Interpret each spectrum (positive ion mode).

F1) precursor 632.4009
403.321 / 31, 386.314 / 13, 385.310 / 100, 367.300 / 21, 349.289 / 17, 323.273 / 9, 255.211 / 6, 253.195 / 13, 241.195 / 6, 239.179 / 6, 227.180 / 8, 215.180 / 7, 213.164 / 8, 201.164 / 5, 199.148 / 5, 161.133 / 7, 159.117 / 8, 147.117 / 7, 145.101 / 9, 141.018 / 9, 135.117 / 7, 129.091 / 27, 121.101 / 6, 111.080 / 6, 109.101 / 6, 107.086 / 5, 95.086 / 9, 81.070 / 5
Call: Ion C32H58NO11+, likely [M+NH4]+ of C32H54O11; structure open. It comes off at 3.8 min.

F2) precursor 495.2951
459.275 / 9 = C27H39O6+ loss of 2 H2O, 302.256 / 4, 301.252 / 40 = C21H33O+, 284.245 / 9, 283.242 / 100 = C21H31+, 258.229 / 4, 257.226 / 50 = C19H29+, 227.180 / 5 = C17H23+, 201.164 / 10 = C15H21+, 189.164 / 8 = C14H21+, 187.148 / 7 = C14H19+, 175.148 / 10 = C13H19+, 173.133 / 8 = C13H17+, 163.148 / 5 = C12H19+, 161.133 / 11 = C12H17+, 159.117 / 7 = C12H15+, 159.029 / 5 = C6H7O5+, 149.133 / 9 = C11H17+, 147.117 / 12 = C11H15+, 145.101 / 5 = C11H13+, 141.018 / 13 = C6H5O4+, 135.117 / 15 = C10H15+, 133.101 / 6 = C10H13+, 121.101 / 8 = C9H13+, 109.101 / 8 = C8H13+, 107.086 / 6 = C8H11+, 95.086 / 11 = C7H11+, 81.070 / 8 = C6H9+
Call: Ion C27H43O8+, likely [M+H]+ of C27H42O8; structure open. Class: Steroids and steroid derivatives. Confidence 0.74. It comes off at 3.8 min.
Ranked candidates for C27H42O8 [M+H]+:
CC(=O)C1CCC2C3CCC4CC(OC5OC(C(=O)O)C(O)C(O)C5O)CCC4(C)C3CCC12C (in silico), p=0.19
none of these, p=0.81

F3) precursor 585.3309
374.278 / 6, 373.274 / 25 = C24H37O3+, 356.267 / 22, 355.264 / 100 = C24H35O2+, 338.256 / 3, 337.253 / 9, 319.242 / 5 = C24H31+, 247.168 / 2, 245.154 / 4, 241.195 / 3, 227.180 / 5 = C17H23+, 213.164 / 6 = C16H21+, 199.148 / 4, 185.133 / 3, 173.133 / 4, 161.133 / 6 = C12H17+, 159.117 / 10 = C12H15+, 147.117 / 5 = C11H15+, 145.101 / 5 = C11H13+, 135.117 / 3, 133.101 / 4, 121.101 / 4, 119.085 / 3, 107.086 / 4, 105.070 / 3, 95.086 / 3, 93.070 / 2, 81.070 / 5 = C6H9+
Call: Ion C30H49O11+, likely [M+H]+ of C30H48O11; structure open. Class: Steroids and steroid derivatives. Confidence 0.72. It comes off at 3.8 min.
Ranked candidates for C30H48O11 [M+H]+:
hyocholate 6-O-(beta-glucuronate), CC(CCC(=O)O)C1CCC2C3C(O)C(OC4OC(C(=O)O)C(O)C(O)C4O)C4CC(O)CCC4(C)C3CCC12C, p=0.08
CC(CCC(=O)O)C1CCC2C3C(OC4OC(C(=O)O)C(O)C(O)C4O)C(O)C4CC(O)CCC4(C)C3CCC12C, p=0.06
none of these, p=0.86

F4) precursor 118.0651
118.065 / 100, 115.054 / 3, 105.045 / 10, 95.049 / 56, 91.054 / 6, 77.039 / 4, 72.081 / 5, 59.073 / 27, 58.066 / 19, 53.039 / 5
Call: Ion formula C8H8N+; adduct and structure open. It comes off at 3.8 min.

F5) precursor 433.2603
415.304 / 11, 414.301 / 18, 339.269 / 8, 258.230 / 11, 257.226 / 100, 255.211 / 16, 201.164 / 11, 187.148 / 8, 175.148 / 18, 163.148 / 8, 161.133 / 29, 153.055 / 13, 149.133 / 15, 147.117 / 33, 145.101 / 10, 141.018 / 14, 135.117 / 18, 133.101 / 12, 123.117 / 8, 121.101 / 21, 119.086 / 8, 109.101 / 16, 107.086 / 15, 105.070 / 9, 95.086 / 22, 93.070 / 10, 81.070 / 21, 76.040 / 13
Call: Tentative composition C21H38NO8+. The selected precursor is its M+1 isotope peak. Confidence 0.65. It comes off at 3.8 min.

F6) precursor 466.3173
430.296 / 43 = C26H40NO4+ loss of 2 H2O, 413.288 / 10, 412.285 / 83 = C26H38NO3+ loss of 3 H2O, 337.253 / 61 = C24H33O+, 319.242 / 39 = C24H31+, 291.120 / 100, 243.174 / 7 = C17H23O+, 241.159 / 9 = C17H21O+, 227.179 / 10 = C17H23+, 227.143 / 20 = C16H19O+, 225.164 / 12 = C17H21+, 223.149 / 8 = C17H19+, 213.164 / 18 = C16H21+, 211.148 / 12 = C16H19+, 209.133 / 27 = C16H17+, 199.148 / 14 = C15H19+, 161.133 / 9 = C12H17+, 159.117 / 19 = C12H15+, 158.081 / 21 = C7H12NO3+, 147.117 / 11 = C11H15+, 145.101 / 9 = C11H13+, 135.117 / 8 = C10H15+, 133.101 / 9 = C10H13+, 121.101 / 9 = C9H13+, 109.101 / 8 = C8H13+, 107.086 / 12 = C8H11+, 95.086 / 11 = C7H11+, 76.040 / 38 = C2H6NO2+
Call: Ion formula C26H44NO6+; adduct and structure open. Class: Steroids and steroid derivatives. Confidence 1.00. It comes off at 3.8 min.

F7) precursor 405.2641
405.265 / 83 = precursor, 387.254 / 12 = C24H35O4+ loss of H2O, 370.245 / 10, 369.243 / 100 = C24H33O3+ loss of 2 H2O, 351.232 / 46 = C24H31O2+ loss of 3 H2O, 333.221 / 33 = C24H29O+ loss of H8O4, 315.211 / 10 = C24H27+ loss of H10O5, 311.200 / 12 = C21H27O2+ loss of C3H10O3, 293.190 / 11 = C21H25O+, 268.182 / 23 = C19H24O+•, 241.159 / 17 = C17H21O+, 227.143 / 19 = C16H19O+, 209.133 / 47 = C16H17+, 199.148 / 10 = C15H19+, 183.117 / 11 = C14H15+, 175.112 / 9 = C12H15O+, 171.117 / 9 = C13H15+, 145.101 / 14 = C11H13+, 133.101 / 9 = C10H13+, 125.060 / 8 = C7H9O2+, 122.027 / 9, 121.065 / 11 = C8H9O+, 107.085 / 10 = C8H11+, 99.044 / 10 = C5H7O2+, 97.065 / 50 = C6H9O+, 95.086 / 12 = C7H11+, 93.070 / 9 = C7H9+, 81.070 / 10 = C6H9+
Call: Tentatively 7alpha,12alpha-dihydroxy-3-oxochol-4-en-24-oate, CC(CCC(=O)O)C1CCC2C3C(O)CC4=CC(=O)CCC4(C)C3CC(O)C12C or a related isomer (C24H36O5, [M+H]+). Class: Steroids and steroid derivatives. Confidence 0.51. It comes off at 3.8 min.
Ranked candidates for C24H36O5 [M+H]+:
7alpha,12alpha-dihydroxy-3-oxochol-4-en-24-oate, CC(CCC(=O)O)C1CCC2C3C(O)CC4=CC(=O)CCC4(C)C3CC(O)C12C, p=0.36
3alpha,12alpha-Dihydroxy-6-oxo-5beta-chol-7-en-24-oic Acid, CC(CCC(=O)O)C1CCC2C3=CC(=O)C4CC(O)CCC4(C)C3CC(O)C21C, p=0.12
none of these, p=0.52

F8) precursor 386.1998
368.190 / 15 = C19H30NO4S+ loss of H2O, 322.183 / 32 = C18H28NO2S+ loss of CH2O2 + H2O, 308.167 / 30 = C17H26NO2S+ loss of C2H6O3, 262.162 / 12 = C16H24NS+, 160.061 / 100 = C6H10NO4+, 158.045 / 12 = C6H8NO4+, 142.050 / 23 = C6H8NO3+, 140.034 / 8 = C6H6NO3+, 131.085 / 6 = C10H11+, 129.996 / 7 = C4H4NO2S+, 124.039 / 6 = C6H6NO2+, 123.026 / 12 = C7H7S+, 119.086 / 6 = C9H11+, 116.071 / 10 = C5H10NO2+, 114.055 / 50 = C5H8NO2+, 105.070 / 7 = C8H9+, 100.039 / 7 = C4H6NO2+, 97.011 / 11 = C5H5S+, 95.086 / 8 = C7H11+, 93.070 / 7 = C7H9+, 91.054 / 7 = C7H7+, 88.039 / 19 = C3H6NO2+, 85.029 / 12 = C4H5O2+, 81.070 / 8 = C6H9+, 70.065 / 10 = C4H8N+, 69.070 / 36 = C5H9+, 67.055 / 7 = C5H7+, 55.055 / 6 = C4H7+
Call: Tentative composition C19H32NO5S+. Confidence 0.81. It comes off at 3.8 min.

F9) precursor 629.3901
417.337 / 16 = C27H45O3+, 400.330 / 8, 399.326 / 83 = C27H43O2+, 382.319 / 10, 381.316 / 100, 363.305 / 25, 295.242 / 9 = C22H31+, 281.226 / 11 = C21H29+, 255.211 / 10 = C19H27+, 253.195 / 29 = C19H25+, 227.180 / 10 = C17H23+, 215.180 / 9 = C16H23+, 213.164 / 10 = C16H21+, 201.164 / 10 = C15H21+, 161.133 / 7 = C12H17+, 159.117 / 12 = C12H15+, 149.133 / 7 = C11H17+, 147.117 / 8 = C11H15+, 145.101 / 14 = C11H13+, 143.107 / 14 = C8H15O2+, 141.018 / 11 = C6H5O4+, 135.117 / 9 = C10H15+, 127.112 / 20 = C8H15O+, 125.096 / 8 = C8H13O+, 109.101 / 21 = C8H13+, 107.086 / 10 = C8H11+, 95.086 / 9 = C7H11+, 81.070 / 9 = C6H9+
Call: Ion C33H57O11+, likely [M+H]+ of C33H56O11; structure open. Class: Steroids and steroid derivatives. Confidence 0.93. It comes off at 3.9 min.

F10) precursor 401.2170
365.196 / 100 = C20H29O6+ loss of 2 H2O, 347.186 / 57 = C20H27O5+ loss of 3 H2O, 329.174 / 42 = C20H25O4+ loss of H8O4, 281.138 / 43 = C15H21O5+, 221.117 / 80 = C13H17O3+, 207.174 / 44 = C14H23O+, 203.107 / 48 = C13H15O2+, 189.164 / 44 = C14H21+, 185.096 / 38 = C13H13O+, 175.112 / 43 = C12H15O+, 157.101 / 46 = C12H13+, 147.117 / 42 = C11H15+, 145.102 / 39 = C11H13+, 135.117 / 36 = C10H15+, 135.080 / 41 = C9H11O+, 133.101 / 57 = C10H13+, 131.086 / 43 = C10H11+, 121.101 / 37 = C9H13+, 119.086 / 44 = C9H11+, 109.101 / 43 = C8H13+, 107.086 / 41 = C8H11+, 107.049 / 39 = C7H7O+, 99.081 / 35 = C6H11O+, 95.086 / 59 = C7H11+, 93.070 / 66 = C7H9+, 91.054 / 34 = C7H7+, 81.070 / 63 = C6H9+, 67.055 / 55 = C5H7+
Call: Ion C20H33O8+, likely [M+H]+ of C20H32O8; structure open. Confidence 0.80. It comes off at 3.9 min.
Ranked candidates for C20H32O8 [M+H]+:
CCCCCC(O)C=CC1OOC(C=CC(O)CCCC(=O)O)C2CC1OO2, p=0.18
Ryanodol, CC1CCC2(O)C3(C)CC4(O)OC2(C1O)C1(O)C3(O)C(O)C(O)(C(C)C)C41C, p=0.12
CCCCCC(O)C=CC1OC(O)(C(=O)C=CC(O)CCCC(=O)O)CC1O, p=0.04
none of these, p=0.66

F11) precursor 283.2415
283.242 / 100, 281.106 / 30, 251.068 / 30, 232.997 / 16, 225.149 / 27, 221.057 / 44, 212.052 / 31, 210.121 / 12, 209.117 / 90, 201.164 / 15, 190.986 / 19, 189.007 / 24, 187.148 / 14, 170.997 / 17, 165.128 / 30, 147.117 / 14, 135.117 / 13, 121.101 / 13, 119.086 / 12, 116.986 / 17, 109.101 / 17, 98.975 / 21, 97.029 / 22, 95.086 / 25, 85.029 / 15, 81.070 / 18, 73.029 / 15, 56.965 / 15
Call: Ion formula C21H31+; adduct and structure open. A better scan would help confirm this. Some main peaks are unassigned, so the spectrum may be mixed. It comes off at 3.9 min.

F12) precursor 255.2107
255.211 / 100 = precursor, 213.164 / 5 = C16H21+ loss of C3H6, 210.100 / 3, 209.096 / 25, 201.164 / 3 = C15H21+ loss of C4H6, 199.148 / 13 = C15H19+ loss of C4H8, 187.148 / 4 = C14H19+ loss of C5H8, 185.133 / 6 = C14H17+ loss of C5H10, 177.055 / 3, 173.133 / 12 = C13H17+ loss of C6H10, 171.117 / 2 = C13H15+ loss of C6H12, 161.133 / 9 = C12H17+ loss of C7H10, 159.117 / 16 = C12H15+ loss of C7H12, 147.117 / 14 = C11H15+, 145.101 / 23 = C11H13+, 135.117 / 4 = C10H15+, 133.101 / 5 = C10H13+, 131.086 / 5 = C10H11+, 121.101 / 7 = C9H13+, 119.086 / 4 = C9H11+, 109.101 / 4 = C8H13+, 107.086 / 8 = C8H11+, 105.070 / 7 = C8H9+, 105.034 / 18, 95.086 / 7 = C7H11+, 93.070 / 5 = C7H9+, 83.086 / 3 = C6H11+, 81.070 / 8 = C6H9+
Call: Tentative composition C19H27+. Confidence 0.74. It comes off at 3.9 min.
Ranked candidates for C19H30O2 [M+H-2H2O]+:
CC12C=CCC1C1C(O)CC3CC(O)CCC3(C)C1CC2, p=0.08
CC12CCC3C(CCC4CC(O)CCC43C)C1C=CC2O (in silico), p=0.03
none of these, p=0.89

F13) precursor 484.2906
431.243 / 6 = C25H35O6+ loss of 2 H2O + NH3, 291.232 / 18 = C19H31O2+, 274.224 / 5, 273.221 / 58 = C19H29O+, 256.214 / 8, 255.211 / 100 = C19H27+, 215.180 / 10 = C16H23+, 213.164 / 3, 201.164 / 2, 199.148 / 8 = C15H19+, 173.133 / 6 = C13H17+, 161.133 / 3, 159.117 / 5 = C12H15+, 159.029 / 3, 147.117 / 6 = C11H15+, 145.101 / 8 = C11H13+, 141.018 / 22 = C6H5O4+, 135.117 / 4 = C10H15+, 133.101 / 2, 121.101 / 2, 107.086 / 3, 81.070 / 3
Call: Likely Androsterone glucuronide, CC12CCC3C(CCC4CC(OC5OC(C(=O)O)C(O)C(O)C5O)CCC43C)C1CCC2=O or a close isomer (C25H38O8, [M+NH4]+). Class: Steroids and steroid derivatives. Confidence 0.75. It comes off at 3.9 min.
Ranked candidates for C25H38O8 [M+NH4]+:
Androsterone glucuronide, CC12CCC3C(CCC4CC(OC5OC(C(=O)O)C(O)C(O)C5O)CCC43C)C1CCC2=O, p=0.75
5alpha-dihydrotestosterone 17-O-(beta-glucuronate), CC12CCC(=O)CC1CCC1C2CCC2(C)C(OC3OC(C(=O)O)C(O)C(O)C3O)CCC12, p=0.05
none of these, p=0.20

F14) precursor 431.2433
431.243 / 31 = precursor, 414.300 / 2, 256.214 / 9, 255.211 / 100 = C19H27+, 213.164 / 4 = C16H21+, 199.148 / 5 = C15H19+, 187.148 / 3, 185.133 / 3, 173.133 / 13 = C13H17+, 161.133 / 24 = C12H17+, 159.117 / 18 = C12H15+, 149.133 / 3, 147.117 / 25 = C11H15+, 145.101 / 15 = C11H13+, 135.117 / 5 = C10H15+, 133.101 / 7 = C10H13+, 131.086 / 4, 121.101 / 6 = C9H13+, 119.086 / 5 = C9H11+, 117.070 / 3, 109.101 / 4 = C8H13+, 107.086 / 7 = C8H11+, 105.070 / 6 = C8H9+, 95.086 / 5 = C7H11+, 93.070 / 4 = C7H9+, 81.070 / 7 = C6H9+, 76.040 / 2
Call: Likely Androsterone glucuronide, CC12CCC3C(CCC4CC(OC5OC(C(=O)O)C(O)C(O)C5O)CCC43C)C1CCC2=O or a close isomer (C25H38O8, [M+H-2H2O]+). Class: Steroids and steroid derivatives. Confidence 0.82. It comes off at 3.9 min.
Ranked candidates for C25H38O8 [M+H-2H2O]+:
Androsterone glucuronide, CC12CCC3C(CCC4CC(OC5OC(C(=O)O)C(O)C(O)C5O)CCC43C)C1CCC2=O, p=0.82
5alpha-dihydrotestosterone 17-O-(beta-glucuronate), CC12CCC(=O)CC1CCC1C2CCC2(C)C(OC3OC(C(=O)O)C(O)C(O)C3O)CCC12, p=0.06
none of these, p=0.12

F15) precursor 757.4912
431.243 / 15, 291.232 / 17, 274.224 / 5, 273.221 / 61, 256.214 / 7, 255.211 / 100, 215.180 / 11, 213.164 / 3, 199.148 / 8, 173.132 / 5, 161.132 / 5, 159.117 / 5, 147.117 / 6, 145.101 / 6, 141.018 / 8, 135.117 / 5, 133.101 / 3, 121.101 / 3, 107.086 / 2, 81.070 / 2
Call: Small ions: 173.132 C13H17+, 159.117 C12H15+, 147.117 C11H15+, 145.101 C11H13+, 135.117 C10H15+. It comes off at 3.9 min.

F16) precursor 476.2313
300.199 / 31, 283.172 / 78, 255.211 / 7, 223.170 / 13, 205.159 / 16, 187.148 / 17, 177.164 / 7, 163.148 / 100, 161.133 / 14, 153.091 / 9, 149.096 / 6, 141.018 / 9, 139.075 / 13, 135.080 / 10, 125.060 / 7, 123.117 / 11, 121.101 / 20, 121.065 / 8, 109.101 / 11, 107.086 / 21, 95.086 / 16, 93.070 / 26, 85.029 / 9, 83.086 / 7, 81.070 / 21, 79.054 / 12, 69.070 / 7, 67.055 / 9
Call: Formula candidates: C22H38NO8S+ (score 0.41, explains 100%). Mass differences fit C6H8O6 to 300.199. Small ions: 163.148 C12H19+, 161.133 C12H17+, 149.096 C10H13O+, 135.080 C9H11O+, 125.060 C7H9O2+, 123.117 C9H15+, 121.101 C9H13+, 121.065 C8H9O+, 109.101 C8H13+, 107.086 C8H11+, 95.086 C7H11+, 93.070 C7H9+, 85.029 C4H5O2+, 83.086 C6H11+, 81.070 C6H9+, 79.054 C6H7+, 69.070 C5H9+, 67.055 C5H7+. It comes off at 3.9 min.

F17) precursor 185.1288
185.129 / 20 = precursor, 143.118 / 13 = C7H15N2O+ loss of C2H2O, 126.091 / 100 = C7H12NO+ loss of C2H5NO, 125.107 / 24 = C7H13N2+ loss of C2H4O2, 121.101 / 2, 109.065 / 3, 107.086 / 2, 100.076 / 7 = C5H10NO+ loss of C4H7NO, 98.060 / 6 = C5H8NO+ loss of C4H9NO, 84.960 / 8, 83.086 / 4 = C6H11+
Call: Ion C9H17N2O2+, likely [M+H]+ of C9H16N2O2; structure open. Confidence 0.80. It comes off at 3.9 min.
Ranked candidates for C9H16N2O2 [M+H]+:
N-[3-(2-oxopyrrolidin-1-yl)propyl]acetamide, CC(=O)NCCCN1CCCC1=O, p=0.35
none of these, p=0.65

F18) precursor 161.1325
161.133 / 88 = precursor, 144.044 / 3, 134.105 / 2, 134.060 / 5, 133.101 / 31 = C10H13+ loss of C2H4, 120.089 / 2, 119.086 / 53 = C9H11+ loss of C3H6, 118.065 / 17, 117.070 / 3, 114.092 / 2, 105.070 / 31 = C8H9+ loss of C4H8, 105.034 / 100, 101.079 / 2, 100.076 / 14, 95.086 / 4 = C7H11+ loss of C5H6, 93.070 / 7 = C7H9+ loss of C5H8, 91.054 / 19 = C7H7+ loss of C5H10, 85.065 / 3, 81.070 / 10 = C6H9+ loss of C6H8, 79.055 / 4 = C6H7+ loss of C6H10, 76.040 / 7, 72.081 / 7, 69.070 / 4, 67.055 / 4 = C5H7+ loss of C7H10, 57.070 / 13 = C4H9+, 55.055 / 3
Call: Tentative composition C12H17+. Confidence 0.81. It comes off at 3.9 min.

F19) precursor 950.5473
449.253 / 2, 447.347 / 2, 432.247 / 2, 431.243 / 17 = C25H35O6+, 291.231 / 18 = C19H31O2+, 274.224 / 9, 273.221 / 95 = C19H29O+, 256.214 / 8, 255.211 / 100 = C19H27+, 215.180 / 3, 213.164 / 2, 201.164 / 2, 199.148 / 6 = C15H19+, 173.133 / 4 = C13H17+, 161.133 / 5 = C12H17+, 159.117 / 5 = C12H15+, 159.029 / 12 = C6H7O5+, 147.117 / 6 = C11H15+, 145.101 / 9 = C11H13+, 141.018 / 56 = C6H5O4+, 135.117 / 4, 133.101 / 2, 121.101 / 2, 95.085 / 2, 81.070 / 2
Call: Tentatively Androsterone glucuronide, CC12CCC3C(CCC4CC(OC5OC(C(=O)O)C(O)C(O)C5O)CCC43C)C1CCC2=O or a related isomer (C25H38O8, [2M+NH4]+). Class: Steroids and steroid derivatives. Another ion of the same compound would help confirm this. Confidence 0.70. It comes off at 4.0 min.

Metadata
Sample origin: Homo sapiens
Mass spectrometer: Q Exactive
Method: C18 positive ESI, Q Exactive
Material: urine
Clinical group: healthy
Extract: methanol
Dataset: Amerindians UrbanizationGradient
MassIVE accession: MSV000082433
